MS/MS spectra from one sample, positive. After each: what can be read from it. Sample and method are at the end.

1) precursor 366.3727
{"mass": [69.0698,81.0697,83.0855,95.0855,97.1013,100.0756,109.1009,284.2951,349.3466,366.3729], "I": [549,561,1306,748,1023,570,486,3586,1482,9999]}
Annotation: A weak lead: FA 24:1 amide, C24H47NO, [M+H]+. Retention 1216 s.
Annotated peaks: m/z 69.0698 C5H9+; m/z 81.0697 C6H9+; m/z 83.0855 C6H11+; m/z 95.0855 C7H11+; m/z 97.1013 C7H13+; m/z 100.0756 C5H10NO+; m/z 109.1009 C8H13+; m/z 284.2951 C18H38NO+ (loss of C6H10); m/z 349.3466 C24H45O+ (loss of NH3); m/z 366.3729 C24H48NO+ (precursor)

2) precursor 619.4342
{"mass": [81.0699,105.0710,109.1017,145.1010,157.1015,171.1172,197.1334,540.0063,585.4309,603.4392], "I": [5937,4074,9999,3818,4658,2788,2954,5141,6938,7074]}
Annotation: Tentative composition C40H59O5+. Retention 1063 s.
Annotated peaks: m/z 81.0699 C6H9+; m/z 109.1017 C8H13+
Chance of each structure for C40H58O5 [M+H]+: CC(C=CC=CC(C)=CCC=C(C)C(O)=CC(=O)C1(C)CC(O)CC1(C)C)=CC=CC(C)=CC=C1C(C)(C)CC(O)CC1(C)O 0.13; CC(C=CC=C(C)C=CC1C(C)(C)CC(O)CC1(C)O)=CC=CC=C(C)C=CC=C(C)C(O)=CC(=O)C1(C)CC(O)CC1(C)C 0.04; CC(=O)OC(C)(C)CCC(OC(=O)c1ccccc1)C(C)(C)C1CCC2(C)C3=CC(=O)C4CC(C)C(C)CC4(C)C3CCC12C 0.03; none of these 0.80

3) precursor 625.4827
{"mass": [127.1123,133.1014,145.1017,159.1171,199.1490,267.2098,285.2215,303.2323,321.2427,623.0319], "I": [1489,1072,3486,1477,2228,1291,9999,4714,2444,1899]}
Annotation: Tentative formulas, best first: C40H65O5+ 0.76. If C40H65O5+: main product ions: 321.2427 C20H33O3+, 303.2323 C20H31O2+, 285.2215 C20H29O+, 267.2098 C20H27+, 127.1123 C8H15O+. Retention 979 s.

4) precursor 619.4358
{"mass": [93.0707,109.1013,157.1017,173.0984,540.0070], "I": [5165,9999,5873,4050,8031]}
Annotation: Tentative composition C40H59O5+. Retention 965 s.
Annotated peaks: m/z 93.0707 C7H9+; m/z 109.1013 C8H13+
Chance of each structure: COc1cc(C=C2CC3(C)C(CCC4(C)C3CC(O)C3C(C5(C)CCCC(C)(C)O5)CCC34C)C(C)(C)C2=O)cc(OC)c1OC as [M+H-H2O]+ 0.11; CC(C=CC=C(C)C=CC1C(C)(C)CC(O)CC1(C)O)=CC=CC=C(C)C=CC=C(C)C(O)=CC(=O)C1(C)CC(O)CC1(C)C as [M+H]+ 0.04; CC(=O)OC(C)(C)CCC(OC(=O)c1ccccc1)C(C)(C)C1CCC2(C)C3=CC(=O)C4CC(C)C(C)CC4(C)C3CCC12C as [M+H]+ 0.03; none of these 0.82

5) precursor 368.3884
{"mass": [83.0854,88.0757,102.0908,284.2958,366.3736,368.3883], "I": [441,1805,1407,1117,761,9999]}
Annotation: Tentatively N-hexyloctadecanamide, CCCCCCCCCCCCCCCCCC(=O)NCCCCCC or a related isomer (C24H49NO, [M+H]+). Retention 1291 s.
Annotated peaks: m/z 83.0854 C6H11+; m/z 88.0757 C4H10NO+; m/z 102.0908 C5H12NO+; m/z 284.2958 C18H38NO+ (loss of C6H12); m/z 368.3883 C24H50NO+ (precursor)
Chance of each structure for C24H49NO [M+H]+: N-hexyloctadecanamide, CCCCCCCCCCCCCCCCCC(=O)NCCCCCC 0.33; N-(3,3-dimethylbutyl)octadecanamide, CCCCCCCCCCCCCCCCCC(=O)NCCC(C)(C)C 0.08; 4-icosylmorpholine, CCCCCCCCCCCCCCCCCCCCN1CCOCC1 0.08; none of these 0.51

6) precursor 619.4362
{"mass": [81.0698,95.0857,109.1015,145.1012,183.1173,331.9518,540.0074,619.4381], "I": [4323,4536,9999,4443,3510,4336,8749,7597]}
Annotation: Tentative composition C40H59O5+. Retention 1158 s.
Annotated peaks: m/z 81.0698 C6H9+; m/z 95.0857 C7H11+; m/z 109.1015 C8H13+; m/z 619.4381 C40H59O5+ (precursor)
Chance of each structure for C40H58O5 [M+H]+: CC(C=CC=CC(C)=CCC=C(C)C(O)=CC(=O)C1(C)CC(O)CC1(C)C)=CC=CC(C)=CC=C1C(C)(C)CC(O)CC1(C)O 0.13; none of these 0.87

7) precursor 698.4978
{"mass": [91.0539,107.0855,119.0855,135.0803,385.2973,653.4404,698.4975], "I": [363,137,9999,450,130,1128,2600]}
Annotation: Tentative formulas, best first: C42H68NO7+ 0.79. If right, neutral C42H67NO7, [M+H]+. If C42H68NO7+: fragment formulas: 653.4404 C40H61O7+, 135.0803 C9H11O+, 119.0855 C9H11+. Mass differences fit C2H7N to 653.4404. Retention 1220 s.

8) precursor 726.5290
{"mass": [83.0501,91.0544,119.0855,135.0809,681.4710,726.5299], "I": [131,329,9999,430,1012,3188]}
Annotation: Tentative formulas, best first: C44H72NO7+ 0.72. If right, neutral C44H71NO7, [M+H]+. If C44H72NO7+: fragment formulas: 681.4710 C42H65O7+, 135.0809 C9H11O+, 119.0855 C9H11+. Mass differences fit C2H7N to 681.4710. Retention 1264 s.

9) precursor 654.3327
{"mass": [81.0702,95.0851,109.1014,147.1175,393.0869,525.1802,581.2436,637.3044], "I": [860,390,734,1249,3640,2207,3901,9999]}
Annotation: [M+NH4]+ of C33H50O8P2; best candidate, uncertain: CC(C)(C)c1ccc(OP2(=O)OCC3(CO2)COP(=O)(Oc2ccc(C(C)(C)C)cc2C(C)(C)C)OC3)c(C(C)(C)C)c1. Retention 1004 s.
Annotated peaks: m/z 81.0702 C6H9+; m/z 109.1014 C8H13+; m/z 393.0869 C15H23O8P2+; m/z 525.1802 C25H35O8P2+ (loss of C8H19N); m/z 581.2436 C29H43O8P2+ (loss of C4H11N); m/z 637.3044 C33H51O8P2+ (loss of NH3)
Chance of each structure for C33H50O8P2 [M+NH4]+: CC(C)(C)c1ccc(OP2(=O)OCC3(CO2)COP(=O)(Oc2ccc(C(C)(C)C)cc2C(C)(C)C)OC3)c(C(C)(C)C)c1 0.61; none of these 0.39

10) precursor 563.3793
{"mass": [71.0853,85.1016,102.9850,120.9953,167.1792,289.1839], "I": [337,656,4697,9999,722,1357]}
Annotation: Tentative formulas, best first: C30H59O5S2+ 0.16. Low-mass fragments fit 167.1792 C12H23+, 85.1016 C6H13+. Retention 1293 s.

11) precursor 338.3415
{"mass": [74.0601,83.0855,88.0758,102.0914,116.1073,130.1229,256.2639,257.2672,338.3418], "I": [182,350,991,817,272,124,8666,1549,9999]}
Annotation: Likely N-cyclohexylhexadecanamide, CCCCCCCCCCCCCCCC(=O)NC1CCCCC1 or a close isomer (C22H43NO, [M+H]+). Likely class: Fatty Acyls. Retention 1108 s.
Annotated peaks: m/z 83.0855 C6H11+; m/z 88.0758 C4H10NO+; m/z 102.0914 C5H12NO+; m/z 256.2639 C16H34NO+ (loss of C6H10); m/z 338.3418 C22H44NO+ (precursor)
Chance of each structure for C22H43NO [M+H]+: N-cyclohexylhexadecanamide, CCCCCCCCCCCCCCCC(=O)NC1CCCCC1 0.75; none of these 0.25

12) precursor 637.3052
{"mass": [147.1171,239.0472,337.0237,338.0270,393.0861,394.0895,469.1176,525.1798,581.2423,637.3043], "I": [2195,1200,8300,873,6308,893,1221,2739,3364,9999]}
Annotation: Tentative composition C33H51O8P2+. Retention 1002 s.
Annotated peaks: m/z 239.0472 C11H12O4P+; m/z 337.0237 C11H15O8P2+; m/z 393.0861 C15H23O8P2+; m/z 469.1176 C21H27O8P2+ (loss of C12H24); m/z 525.1798 C25H35O8P2+ (loss of C8H16); m/z 581.2423 C29H43O8P2+ (loss of C4H8); m/z 637.3043 C33H51O8P2+ (precursor)
Chance of each structure for C33H50O8P2 [M+H]+: CC(C)(C)c1ccc(OP2(=O)OCC3(CO2)COP(=O)(Oc2ccc(C(C)(C)C)cc2C(C)(C)C)OC3)c(C(C)(C)C)c1 0.47; none of these 0.53

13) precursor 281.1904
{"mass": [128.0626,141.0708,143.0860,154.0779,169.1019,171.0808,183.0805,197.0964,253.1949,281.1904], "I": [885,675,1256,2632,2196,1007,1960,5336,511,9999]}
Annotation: Tentative composition C20H25O+. Retention 886 s.
Annotated peaks: m/z 128.0626 C10H8+•; m/z 141.0708 C11H9+ (loss of C9H16O); m/z 154.0779 C12H10+•; m/z 171.0808 C12H11O+ (loss of C8H14); m/z 183.0805 C13H11O+ (loss of C7H14); m/z 197.0964 C14H13O+ (loss of C6H12); m/z 253.1949 C19H25+ (loss of CO); m/z 281.1904 C20H25O+ (precursor)

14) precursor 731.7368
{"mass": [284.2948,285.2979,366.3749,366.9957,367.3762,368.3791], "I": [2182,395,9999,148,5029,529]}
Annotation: Tentative composition C48H95N2O2+. Retention 1185 s.
Annotated peaks: m/z 284.2948 C18H38NO+; m/z 366.3749 C24H48NO+

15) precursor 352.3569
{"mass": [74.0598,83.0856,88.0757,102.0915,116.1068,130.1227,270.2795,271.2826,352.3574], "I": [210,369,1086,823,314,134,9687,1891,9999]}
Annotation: Tentatively N-cyclohexylheptadecanamide, CCCCCCCCCCCCCCCCC(=O)NC1CCCCC1 or a related isomer (C23H45NO, [M+H]+). Retention 1149 s.
Annotated peaks: m/z 88.0757 C4H10NO+; m/z 102.0915 C5H12NO+; m/z 270.2795 C17H36NO+ (loss of C6H10); m/z 352.3574 C23H46NO+ (precursor)
Chance of each structure for C23H45NO [M+H]+: N-cyclohexylheptadecanamide, CCCCCCCCCCCCCCCCC(=O)NC1CCCCC1 0.68; none of these 0.32

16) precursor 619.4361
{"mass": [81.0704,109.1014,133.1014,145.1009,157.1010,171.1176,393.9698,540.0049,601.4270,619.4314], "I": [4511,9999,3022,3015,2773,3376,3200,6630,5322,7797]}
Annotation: Mass differences fit H2O to 601.4270. Low-mass fragments fit 109.1014 C8H13+, 81.0704 C6H9+. Retention 1115 s.

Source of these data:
Instrument: impact II
Preparation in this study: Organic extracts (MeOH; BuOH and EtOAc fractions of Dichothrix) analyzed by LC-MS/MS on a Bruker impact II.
Material: dictyol B
Run type: standard
Study: Sea Urchin Feeding studies
MassIVE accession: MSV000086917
